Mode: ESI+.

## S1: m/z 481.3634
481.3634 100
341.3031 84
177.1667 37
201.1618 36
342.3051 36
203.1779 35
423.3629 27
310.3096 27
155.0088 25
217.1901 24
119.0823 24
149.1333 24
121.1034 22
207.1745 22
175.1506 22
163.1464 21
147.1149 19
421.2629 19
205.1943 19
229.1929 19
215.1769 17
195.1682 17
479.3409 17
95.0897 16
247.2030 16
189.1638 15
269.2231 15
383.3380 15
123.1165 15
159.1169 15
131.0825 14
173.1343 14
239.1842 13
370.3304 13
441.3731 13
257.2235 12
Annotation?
C30H50NaO3+; most likely C30H50O3 as [M+Na]+. No structure assigned. A better scan would help confirm this. Retention time: 9.4 min.

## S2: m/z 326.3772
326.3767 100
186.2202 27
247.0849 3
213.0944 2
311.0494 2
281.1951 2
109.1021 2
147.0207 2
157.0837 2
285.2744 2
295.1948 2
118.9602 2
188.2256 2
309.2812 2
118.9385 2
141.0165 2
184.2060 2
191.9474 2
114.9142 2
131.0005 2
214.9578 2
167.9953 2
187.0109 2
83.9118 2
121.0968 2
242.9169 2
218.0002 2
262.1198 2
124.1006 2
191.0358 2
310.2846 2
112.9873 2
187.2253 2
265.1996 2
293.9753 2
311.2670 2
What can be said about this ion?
Tentatively Didecyl-dimethylammonium, CCCCCCCCCC[N+](C)(C)CCCCCCCCCC or a related isomer (C22H48N, [M]+). Likely class: Organonitrogen compounds. Retention time: 10.2 min.
Possible structures for C22H48N [M]+ (probability): Didecyl-dimethylammonium, CCCCCCCCCC[N+](C)(C)CCCCCCCCCC, p=0.56; not listed, p=0.44

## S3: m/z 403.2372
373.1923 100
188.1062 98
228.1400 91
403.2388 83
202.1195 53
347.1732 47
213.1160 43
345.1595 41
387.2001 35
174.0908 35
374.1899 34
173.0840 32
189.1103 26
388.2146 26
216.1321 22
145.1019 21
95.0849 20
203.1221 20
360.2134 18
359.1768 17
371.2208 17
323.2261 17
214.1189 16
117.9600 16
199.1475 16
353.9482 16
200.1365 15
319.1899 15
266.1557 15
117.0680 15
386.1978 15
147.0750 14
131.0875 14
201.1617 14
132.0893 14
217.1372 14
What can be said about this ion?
Possibly a dimer of the ion at 202.1195. Mass differences fit C4H8 to 347.1732. By mass alone: 147.0750 C5H11N2O3+, 95.0849 C7H11+. Formula: undetermined. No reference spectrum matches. Retention time: 10.2 min.

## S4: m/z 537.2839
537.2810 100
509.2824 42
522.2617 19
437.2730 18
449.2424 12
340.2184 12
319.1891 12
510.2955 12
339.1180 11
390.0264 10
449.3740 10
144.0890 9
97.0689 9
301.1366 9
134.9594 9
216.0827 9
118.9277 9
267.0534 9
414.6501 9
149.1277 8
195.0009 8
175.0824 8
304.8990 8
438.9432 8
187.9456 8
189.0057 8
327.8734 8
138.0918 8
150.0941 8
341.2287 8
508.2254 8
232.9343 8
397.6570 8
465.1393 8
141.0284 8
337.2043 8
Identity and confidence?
By mass alone: 141.0284 C5H5N2O3+, 138.0918 C8H12NO+. Formula: undetermined. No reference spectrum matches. Retention time: 10.2 min.

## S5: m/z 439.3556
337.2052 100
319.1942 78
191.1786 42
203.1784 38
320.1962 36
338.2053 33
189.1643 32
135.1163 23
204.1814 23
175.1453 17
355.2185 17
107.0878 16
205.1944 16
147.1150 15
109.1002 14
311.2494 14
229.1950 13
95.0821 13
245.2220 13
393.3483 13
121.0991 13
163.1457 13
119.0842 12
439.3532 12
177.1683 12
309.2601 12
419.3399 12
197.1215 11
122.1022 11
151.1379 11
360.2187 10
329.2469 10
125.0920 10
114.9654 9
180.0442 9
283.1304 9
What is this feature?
Mass differences fit CH2O2 to 393.3483. Composition C30H47O2+; not identified further. Much of the strong signal is not assigned to this ion. Retention time: 10.3 min.

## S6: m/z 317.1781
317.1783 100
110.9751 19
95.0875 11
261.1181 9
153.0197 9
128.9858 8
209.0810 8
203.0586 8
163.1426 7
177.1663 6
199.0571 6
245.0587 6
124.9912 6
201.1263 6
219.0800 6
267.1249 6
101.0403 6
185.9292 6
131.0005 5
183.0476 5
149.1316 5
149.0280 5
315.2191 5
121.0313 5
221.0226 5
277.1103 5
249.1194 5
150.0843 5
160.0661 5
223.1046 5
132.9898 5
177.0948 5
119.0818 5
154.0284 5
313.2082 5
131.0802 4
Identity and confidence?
By mass alone: 163.1426 C7H19N2O2+, 149.1316 C11H17+, 131.0802 C5H11N2O2+. Formula: undetermined. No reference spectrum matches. Retention time: 10.4 min.

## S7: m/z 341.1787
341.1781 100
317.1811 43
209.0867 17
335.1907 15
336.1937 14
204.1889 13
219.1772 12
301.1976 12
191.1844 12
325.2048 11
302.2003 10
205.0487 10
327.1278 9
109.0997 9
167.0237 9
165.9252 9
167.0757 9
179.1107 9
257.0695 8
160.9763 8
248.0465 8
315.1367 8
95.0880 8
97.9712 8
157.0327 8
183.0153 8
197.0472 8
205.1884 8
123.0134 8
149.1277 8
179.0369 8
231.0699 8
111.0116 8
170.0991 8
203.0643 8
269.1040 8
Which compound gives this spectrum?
Formula: undetermined. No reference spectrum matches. Retention time: 10.4 min.

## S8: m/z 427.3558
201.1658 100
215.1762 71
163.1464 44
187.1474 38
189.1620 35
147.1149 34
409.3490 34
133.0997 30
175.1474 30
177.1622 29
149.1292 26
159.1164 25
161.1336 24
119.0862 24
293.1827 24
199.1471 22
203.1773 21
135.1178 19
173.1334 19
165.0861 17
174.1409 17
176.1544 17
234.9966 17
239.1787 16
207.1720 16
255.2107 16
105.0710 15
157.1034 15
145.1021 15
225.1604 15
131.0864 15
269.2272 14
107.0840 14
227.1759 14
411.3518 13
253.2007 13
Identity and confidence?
Composition C29H47O2+; not identified further. Retention time: 10.7 min.

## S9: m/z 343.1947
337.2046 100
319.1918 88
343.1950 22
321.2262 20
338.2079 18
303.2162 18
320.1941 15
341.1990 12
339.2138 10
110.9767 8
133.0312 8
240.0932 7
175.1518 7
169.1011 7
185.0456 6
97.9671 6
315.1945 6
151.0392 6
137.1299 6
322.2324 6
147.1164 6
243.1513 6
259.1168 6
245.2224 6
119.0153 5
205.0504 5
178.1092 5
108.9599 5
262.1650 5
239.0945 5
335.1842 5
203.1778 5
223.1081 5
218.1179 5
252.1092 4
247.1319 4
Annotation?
By mass alone: 169.1011 C13H13+, 147.1164 C11H15+. Formula: undetermined. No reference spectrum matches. Retention time: 11.0 min.

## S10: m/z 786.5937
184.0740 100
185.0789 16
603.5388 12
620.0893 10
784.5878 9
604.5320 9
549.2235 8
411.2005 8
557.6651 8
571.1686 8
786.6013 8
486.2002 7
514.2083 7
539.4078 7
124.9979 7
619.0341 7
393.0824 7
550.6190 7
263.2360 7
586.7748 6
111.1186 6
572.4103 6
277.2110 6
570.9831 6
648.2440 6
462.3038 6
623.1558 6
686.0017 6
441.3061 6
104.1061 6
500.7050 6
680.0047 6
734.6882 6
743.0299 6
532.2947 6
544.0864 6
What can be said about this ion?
Best ion formula, uncertain: C44H85NO8P+. Likely class: Glycerophospholipids. Retention time: 11.8 min.

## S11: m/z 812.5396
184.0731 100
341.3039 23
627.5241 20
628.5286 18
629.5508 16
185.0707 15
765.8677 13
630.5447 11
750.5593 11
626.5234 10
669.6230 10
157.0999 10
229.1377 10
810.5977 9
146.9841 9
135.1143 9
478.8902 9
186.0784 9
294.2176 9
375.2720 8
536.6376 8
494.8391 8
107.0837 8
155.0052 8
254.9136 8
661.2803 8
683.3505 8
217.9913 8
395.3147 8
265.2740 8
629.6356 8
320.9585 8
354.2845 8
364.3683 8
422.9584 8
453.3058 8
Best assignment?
A weak lead: PS 38:4, C44H78NO10P, [M+H]+. Retention time: 12.6 min.

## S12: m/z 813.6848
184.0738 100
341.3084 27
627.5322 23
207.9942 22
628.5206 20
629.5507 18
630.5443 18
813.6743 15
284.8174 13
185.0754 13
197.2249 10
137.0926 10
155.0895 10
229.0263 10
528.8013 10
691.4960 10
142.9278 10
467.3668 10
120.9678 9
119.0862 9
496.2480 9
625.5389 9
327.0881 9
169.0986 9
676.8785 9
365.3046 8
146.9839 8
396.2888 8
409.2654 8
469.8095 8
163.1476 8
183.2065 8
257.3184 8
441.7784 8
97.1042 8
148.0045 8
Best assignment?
Best ion formula, uncertain: C47H94N2O6P+. A better scan would help confirm this. Retention time: 12.7 min.

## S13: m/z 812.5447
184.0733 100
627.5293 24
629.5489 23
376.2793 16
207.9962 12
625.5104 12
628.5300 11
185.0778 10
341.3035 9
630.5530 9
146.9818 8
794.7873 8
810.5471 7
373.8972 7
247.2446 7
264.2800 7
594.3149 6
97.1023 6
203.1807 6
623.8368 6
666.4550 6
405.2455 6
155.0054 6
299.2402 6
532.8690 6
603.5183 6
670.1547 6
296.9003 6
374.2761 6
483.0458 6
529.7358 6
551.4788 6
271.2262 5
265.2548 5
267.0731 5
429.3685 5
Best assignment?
Main product ions: 627.5293 C41H71O4+, 184.0733 C5H15NO4P+. C44H79NO10P+; most likely C44H78NO10P as [M+H]+. No structure assigned. Likely class: Glycerophospholipids. Retention time: 12.7 min.

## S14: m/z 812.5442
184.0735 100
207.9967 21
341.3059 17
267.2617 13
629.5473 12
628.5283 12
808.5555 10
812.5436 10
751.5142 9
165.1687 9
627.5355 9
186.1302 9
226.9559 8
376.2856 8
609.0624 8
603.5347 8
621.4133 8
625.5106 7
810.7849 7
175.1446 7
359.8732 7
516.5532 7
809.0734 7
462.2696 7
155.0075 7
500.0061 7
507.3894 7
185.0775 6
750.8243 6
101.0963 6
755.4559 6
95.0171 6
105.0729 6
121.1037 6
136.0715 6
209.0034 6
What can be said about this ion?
Likely the lipid PS 38:4 (C44H78NO10P, [M+H]+). Retention time: 12.9 min.

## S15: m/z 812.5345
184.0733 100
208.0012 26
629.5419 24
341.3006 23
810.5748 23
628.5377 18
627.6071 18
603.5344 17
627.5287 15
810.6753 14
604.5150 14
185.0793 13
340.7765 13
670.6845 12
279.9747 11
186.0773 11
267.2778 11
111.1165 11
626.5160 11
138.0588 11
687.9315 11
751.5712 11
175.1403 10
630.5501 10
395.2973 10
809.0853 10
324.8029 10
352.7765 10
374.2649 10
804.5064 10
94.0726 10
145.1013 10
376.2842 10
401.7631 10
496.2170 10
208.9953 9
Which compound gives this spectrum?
Likely the lipid PS 38:4 (C44H78NO10P, [M+H]+). A better scan would help confirm this. Retention time: 13.0 min.

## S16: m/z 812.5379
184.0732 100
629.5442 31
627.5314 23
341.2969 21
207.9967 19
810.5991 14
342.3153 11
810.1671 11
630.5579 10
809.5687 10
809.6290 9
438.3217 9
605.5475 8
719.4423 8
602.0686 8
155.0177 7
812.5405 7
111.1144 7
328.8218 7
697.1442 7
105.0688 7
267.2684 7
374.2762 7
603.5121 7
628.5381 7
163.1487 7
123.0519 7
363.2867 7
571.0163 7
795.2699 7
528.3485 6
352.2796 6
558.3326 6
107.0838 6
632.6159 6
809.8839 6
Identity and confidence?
Likely the lipid PS 38:4 (C44H78NO10P, [M+H]+). Retention time: 13.0 min.

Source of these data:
Sample origin: Mus musculus
MS platform: maXis
Preparation in this study: Aqueous and organic extraction fractions; LC-MS on a Bruker maXis QTOF.
Run details: material: stool; extract: aqueous
Project: Mouse dataset
Keywords: Mouse
